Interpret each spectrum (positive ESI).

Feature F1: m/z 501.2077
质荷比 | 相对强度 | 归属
87.0444 | 8 | C4H7O2+
101.0595 | 8 | C5H9O2+
261.1306 | 6 | C10H22NaO6+
305.1563 | 12 | C12H26NaO7+
323.0891 | 8 | 
331.1712 | 8 | 
349.1829 | 8 | C14H30NaO8+
391.1935 | 27 | C16H32NaO9+
393.2091 | 57 | C16H34NaO9+
407.1872 | 11 | 
411.1388 | 17 | C14H29NaO10P+ (C4H10O2 lost)
439.1703 | 31 | C16H33NaO10P+ (C2H6O2 lost)
483.1918 | 32 | 
501.2071 | 100 | C18H39NaO12P+ (precursor)
Annotation?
Tentative composition C18H39NaO12P+. This ion alone may not settle the call. Estimated probability 0.60. Elutes at 2.1 min.

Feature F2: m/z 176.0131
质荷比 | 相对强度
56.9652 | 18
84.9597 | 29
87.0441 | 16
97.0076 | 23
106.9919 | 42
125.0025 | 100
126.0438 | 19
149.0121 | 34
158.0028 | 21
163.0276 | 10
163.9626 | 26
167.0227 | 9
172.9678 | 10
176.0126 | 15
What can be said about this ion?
Probably not a sample metabolite as such: calcium adduct ion, CaC6H6N3O+. Estimated probability 0.83. Elutes at 2.1 min.

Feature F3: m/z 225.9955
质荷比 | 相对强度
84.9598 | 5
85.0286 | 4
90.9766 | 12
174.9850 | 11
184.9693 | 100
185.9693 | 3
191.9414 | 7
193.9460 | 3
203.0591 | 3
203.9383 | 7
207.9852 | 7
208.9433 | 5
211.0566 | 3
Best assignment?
Reads as inorganic or metal-containing ion. Estimated probability 0.80. Elutes at 2.1 min.

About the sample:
Sample origin: Homo sapiens
Mass spectrometer: Q Exactive
Study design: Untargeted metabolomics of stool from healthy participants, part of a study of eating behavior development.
Extract: ethanol-water (9:1)
Material: stool
Clinical group: healthy
Method: C18 RP-UHPLC, Q Exactive, positive mode
Project: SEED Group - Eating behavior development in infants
Tags: Metabolomics
